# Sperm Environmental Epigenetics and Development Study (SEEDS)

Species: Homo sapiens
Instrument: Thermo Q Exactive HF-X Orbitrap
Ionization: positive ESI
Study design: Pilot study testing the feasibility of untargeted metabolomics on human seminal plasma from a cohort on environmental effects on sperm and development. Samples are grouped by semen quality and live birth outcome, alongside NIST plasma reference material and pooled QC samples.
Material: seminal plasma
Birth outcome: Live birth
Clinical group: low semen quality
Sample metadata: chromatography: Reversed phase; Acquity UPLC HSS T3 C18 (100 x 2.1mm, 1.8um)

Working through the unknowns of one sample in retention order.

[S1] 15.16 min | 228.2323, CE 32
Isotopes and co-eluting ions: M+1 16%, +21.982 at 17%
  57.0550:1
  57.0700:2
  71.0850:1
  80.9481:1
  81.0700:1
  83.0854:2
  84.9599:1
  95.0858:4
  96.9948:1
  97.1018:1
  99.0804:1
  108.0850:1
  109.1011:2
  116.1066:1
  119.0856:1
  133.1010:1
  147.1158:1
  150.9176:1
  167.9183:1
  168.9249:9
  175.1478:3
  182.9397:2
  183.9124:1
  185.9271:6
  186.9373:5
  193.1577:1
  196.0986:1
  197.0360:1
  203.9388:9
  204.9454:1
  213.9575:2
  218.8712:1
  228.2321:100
Composition C14H30NO+; not identified further. This scan alone may not settle the call.

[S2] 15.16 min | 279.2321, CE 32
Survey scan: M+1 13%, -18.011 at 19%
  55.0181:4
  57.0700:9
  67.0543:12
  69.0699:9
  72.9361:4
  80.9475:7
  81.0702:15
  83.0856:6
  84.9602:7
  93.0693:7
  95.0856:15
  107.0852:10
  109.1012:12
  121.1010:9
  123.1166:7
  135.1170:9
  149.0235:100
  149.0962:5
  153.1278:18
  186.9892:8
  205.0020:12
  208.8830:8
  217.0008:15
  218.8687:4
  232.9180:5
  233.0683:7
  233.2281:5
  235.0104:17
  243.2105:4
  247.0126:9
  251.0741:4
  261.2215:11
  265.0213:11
Composition C18H31O2+; not identified further. Much of the strong signal is not assigned to this ion.

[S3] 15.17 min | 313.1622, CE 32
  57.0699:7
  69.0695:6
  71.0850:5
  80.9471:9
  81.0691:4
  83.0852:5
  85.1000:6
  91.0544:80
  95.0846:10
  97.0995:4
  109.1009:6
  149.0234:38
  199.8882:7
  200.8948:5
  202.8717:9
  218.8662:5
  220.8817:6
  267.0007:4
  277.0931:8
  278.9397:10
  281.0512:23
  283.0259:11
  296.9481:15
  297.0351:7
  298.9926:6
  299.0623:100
By mass alone: 109.1009 C8H13+, 91.0544 C7H7+, 69.0695 C5H9+, 57.0699 C4H9+. Possible markers: 91.0544 (benzyl or tropylium). The spectrum may be mixed.

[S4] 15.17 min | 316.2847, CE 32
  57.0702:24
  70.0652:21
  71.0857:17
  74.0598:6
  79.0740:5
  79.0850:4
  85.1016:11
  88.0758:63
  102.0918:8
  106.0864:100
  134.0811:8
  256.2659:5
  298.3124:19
Ion C18H38NO3+, likely [M+H]+ of C18H37NO3; structure open. Confidence 0.70. The spectrum may be mixed.
Peak formulas, by exact mass: 57.0702 = C4H9+ | 70.0652 = C4H8N+ | 71.0857 = C5H11+ | 74.0598 = C3H8NO+ | 85.1016 = C6H13+ | 88.0758 = C4H10NO+ | 102.0918 = C5H12NO+ | 106.0864 = C4H12NO2+ | 134.0811 = C5H12NO3+
Structure candidates for C18H37NO3 [M+H]+, most likely first: N,N-bis(2-hydroxyethyl)tetradecanamide, CCCCCCCCCCCCCC(=O)N(CCO)CCO (25%) | not listed (75%)

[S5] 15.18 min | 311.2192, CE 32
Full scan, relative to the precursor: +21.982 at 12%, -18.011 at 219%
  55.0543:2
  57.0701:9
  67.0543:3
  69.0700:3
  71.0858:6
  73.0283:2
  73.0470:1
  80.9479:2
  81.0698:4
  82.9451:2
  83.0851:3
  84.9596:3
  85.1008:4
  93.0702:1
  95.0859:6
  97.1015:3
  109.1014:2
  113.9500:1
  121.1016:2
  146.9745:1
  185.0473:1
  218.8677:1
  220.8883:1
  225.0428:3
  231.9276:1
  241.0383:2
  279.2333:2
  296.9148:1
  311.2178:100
Ion formula probably C16H32NaO4+. Confidence 0.77.
Peak formulas, by exact mass: 55.0543 = C4H7+ | 57.0701 = C4H9+ | 67.0543 = C5H7+ | 69.0700 = C5H9+ | 71.0858 = C5H11+ | 73.0283 = C3H5O2+ | 81.0698 = C6H9+ | 83.0851 = C6H11+ | 85.1008 = C6H13+ | 93.0702 = C7H9+ | 95.0859 = C7H11+ | 97.1015 = C7H13+ | 109.1014 = C8H13+ | 121.1016 = C9H13+ | 311.2178 = C16H32NaO4+ precursor

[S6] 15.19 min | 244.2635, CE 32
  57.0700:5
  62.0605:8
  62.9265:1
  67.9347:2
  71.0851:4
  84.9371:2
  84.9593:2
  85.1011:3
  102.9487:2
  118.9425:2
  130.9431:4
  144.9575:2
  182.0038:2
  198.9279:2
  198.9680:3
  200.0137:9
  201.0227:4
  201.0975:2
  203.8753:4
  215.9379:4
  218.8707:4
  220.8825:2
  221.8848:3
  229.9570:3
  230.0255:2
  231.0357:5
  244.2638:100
Ion C15H34NO+, likely [M+H]+ of C15H33NO; structure open. The spectrum may be mixed.

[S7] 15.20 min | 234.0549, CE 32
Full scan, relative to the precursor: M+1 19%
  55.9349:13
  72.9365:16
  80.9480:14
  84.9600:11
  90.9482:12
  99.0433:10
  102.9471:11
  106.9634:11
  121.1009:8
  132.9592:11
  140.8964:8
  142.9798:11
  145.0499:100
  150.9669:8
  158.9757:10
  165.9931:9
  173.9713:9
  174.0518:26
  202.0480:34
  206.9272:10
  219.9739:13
By mass alone: 145.0499 C6H9O4+.

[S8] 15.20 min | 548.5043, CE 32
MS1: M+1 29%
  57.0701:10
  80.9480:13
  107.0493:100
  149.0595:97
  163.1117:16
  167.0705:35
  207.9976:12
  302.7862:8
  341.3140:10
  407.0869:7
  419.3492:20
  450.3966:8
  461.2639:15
Tentatively Irganox 1076, CCCCCCCCCCCCCCCCCCOC(=O)CCc1cc(C(C)(C)C)c(O)c(C(C)(C)C)c1 or a related isomer (C35H62O3, [M+NH4]+). Confidence 0.62.
Peak formulas, by exact mass: 57.0701 = C4H9+ | 107.0493 = C7H7O+ | 149.0595 = C9H9O2+ | 163.1117 = C11H15O+ | 167.0705 = C9H11O3+
Structure candidates for C35H62O3 [M+NH4]+, most likely first: Irganox 1076, CCCCCCCCCCCCCCCCCCOC(=O)CCc1cc(C(C)(C)C)c(O)c(C(C)(C)C)c1 (62%) | octadecyl 3-(2,3-ditert-butyl-4-hydroxyphenyl)propanoate, CCCCCCCCCCCCCCCCCCOC(=O)CCc1ccc(O)c(C(C)(C)C)c1C(C)(C)C (7%) | CCCCCCCCCCCCCCC(CCC)OC(=O)CCc1cc(C(C)(C)C)c(O)c(C(C)(C)C)c1 (4%) | octadecyl 3-(2,6-ditert-butyl-4-hydroxyphenyl)propanoate, CCCCCCCCCCCCCCCCCCOC(=O)CCc1c(C(C)(C)C)cc(O)cc1C(C)(C)C (3%) | CC(C)CCCCCCCCCCCCCCCOC(=O)CCc1cc(C(C)(C)C)c(O)c(C(C)(C)C)c1 (3%) | not listed (21%)

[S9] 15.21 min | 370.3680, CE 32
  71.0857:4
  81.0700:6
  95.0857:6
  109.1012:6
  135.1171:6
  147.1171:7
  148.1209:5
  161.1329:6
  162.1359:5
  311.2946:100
Mass differences fit C3H9N to 311.2946. Candidate ion formulas, none certain: C23H48NO2+ (score 0.81, explains 76%). Top candidate: [M+H]+ of C23H47NO2. Assuming C23H48NO2+: main product ions: 311.2946 C20H39O2+, 161.1329 C12H17+, 147.1171 C11H15+, 135.1171 C10H15+, 109.1012 C8H13+, 95.0857 C7H11+, 81.0700 C6H9+, 71.0857 C5H11+. The spectrum may be mixed.

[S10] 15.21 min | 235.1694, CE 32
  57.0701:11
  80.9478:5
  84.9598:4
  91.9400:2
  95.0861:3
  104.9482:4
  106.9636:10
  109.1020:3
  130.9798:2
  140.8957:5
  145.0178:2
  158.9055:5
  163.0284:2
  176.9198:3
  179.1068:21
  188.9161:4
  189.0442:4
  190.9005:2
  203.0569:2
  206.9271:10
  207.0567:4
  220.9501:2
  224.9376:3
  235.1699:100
Composition C15H23O2+; not identified further. The spectrum may be mixed.

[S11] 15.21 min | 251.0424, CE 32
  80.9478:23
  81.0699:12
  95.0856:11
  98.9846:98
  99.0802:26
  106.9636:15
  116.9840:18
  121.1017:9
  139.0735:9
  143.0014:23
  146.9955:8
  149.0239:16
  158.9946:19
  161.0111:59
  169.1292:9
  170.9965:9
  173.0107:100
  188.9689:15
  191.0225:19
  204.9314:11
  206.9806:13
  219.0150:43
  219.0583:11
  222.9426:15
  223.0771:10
Reads as metal adduct ion. Confidence 0.53. The spectrum may be mixed.

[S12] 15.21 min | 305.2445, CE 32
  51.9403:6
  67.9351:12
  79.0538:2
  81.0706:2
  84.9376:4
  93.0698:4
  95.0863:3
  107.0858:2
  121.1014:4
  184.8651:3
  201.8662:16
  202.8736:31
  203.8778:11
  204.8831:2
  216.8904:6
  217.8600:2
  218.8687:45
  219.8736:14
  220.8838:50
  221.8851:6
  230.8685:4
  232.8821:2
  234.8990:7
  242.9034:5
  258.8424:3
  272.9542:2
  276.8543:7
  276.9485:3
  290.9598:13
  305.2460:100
Composition C18H34NaO2+; not identified further. This ion alone may not settle the call. The spectrum may be mixed.

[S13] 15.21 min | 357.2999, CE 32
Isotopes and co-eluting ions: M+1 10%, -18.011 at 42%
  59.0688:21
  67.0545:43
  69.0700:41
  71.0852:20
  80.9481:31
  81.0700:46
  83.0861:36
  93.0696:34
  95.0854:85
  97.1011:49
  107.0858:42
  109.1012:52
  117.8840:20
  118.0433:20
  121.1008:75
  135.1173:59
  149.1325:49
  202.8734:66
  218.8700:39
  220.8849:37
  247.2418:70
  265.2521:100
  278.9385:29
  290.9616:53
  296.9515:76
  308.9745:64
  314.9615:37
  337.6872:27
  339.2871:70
Ion C21H41O4+, likely [M+H]+ of C21H40O4; structure open. Confidence 0.94.
Peak formulas, by exact mass: 67.0545 = C5H7+ | 69.0700 = C5H9+ | 71.0852 = C5H11+ | 81.0700 = C6H9+ | 83.0861 = C6H11+ | 93.0696 = C7H9+ | 95.0854 = C7H11+ | 97.1011 = C7H13+ | 107.0858 = C8H11+ | 109.1012 = C8H13+ | 121.1008 = C9H13+ | 135.1173 = C10H15+ | 149.1325 = C11H17+ | 247.2418 = C18H31+ | 265.2521 = C18H33O+ (C3H8O3 lost)

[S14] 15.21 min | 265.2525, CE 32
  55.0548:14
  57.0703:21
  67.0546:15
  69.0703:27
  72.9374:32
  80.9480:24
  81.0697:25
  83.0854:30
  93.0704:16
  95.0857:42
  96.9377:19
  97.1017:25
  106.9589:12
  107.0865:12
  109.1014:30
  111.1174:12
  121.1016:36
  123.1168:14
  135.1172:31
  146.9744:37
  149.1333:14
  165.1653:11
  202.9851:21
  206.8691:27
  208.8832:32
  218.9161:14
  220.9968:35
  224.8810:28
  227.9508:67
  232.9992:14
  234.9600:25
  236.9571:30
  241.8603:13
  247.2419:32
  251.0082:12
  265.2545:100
Mass differences fit H2O to 247.2419. By mass alone: 135.1172 C10H15+, 123.1168 C9H15+, 121.1016 C9H13+, 111.1174 C8H15+, 109.1014 C8H13+, 97.1017 C7H13+, 95.0857 C7H11+, 93.0704 C7H9+, 83.0854 C6H11+, 81.0697 C6H9+, 69.0703 C5H9+, 67.0546 C5H7+, 57.0703 C4H9+, 55.0548 C4H7+. The spectrum may be mixed.

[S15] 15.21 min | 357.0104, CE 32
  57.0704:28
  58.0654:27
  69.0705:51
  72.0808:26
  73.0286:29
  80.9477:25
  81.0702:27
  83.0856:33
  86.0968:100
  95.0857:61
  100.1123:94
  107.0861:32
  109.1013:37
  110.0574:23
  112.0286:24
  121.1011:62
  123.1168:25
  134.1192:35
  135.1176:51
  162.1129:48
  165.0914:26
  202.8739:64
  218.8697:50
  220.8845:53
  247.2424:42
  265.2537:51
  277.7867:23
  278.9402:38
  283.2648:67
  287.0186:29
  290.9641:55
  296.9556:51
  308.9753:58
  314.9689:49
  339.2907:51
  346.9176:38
Reads as inorganic or metal-containing ion. This scan alone may not settle the call. Confidence 0.78. The spectrum may be mixed.

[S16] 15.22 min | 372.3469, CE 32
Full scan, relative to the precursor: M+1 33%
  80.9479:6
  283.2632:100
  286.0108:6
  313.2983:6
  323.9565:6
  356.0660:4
Ion formula probably C22H46NO3+. This ion alone may not settle the call. Confidence 0.73.
Peak formulas, by exact mass: 283.2632 = C18H35O2+ (C4H11NO lost)
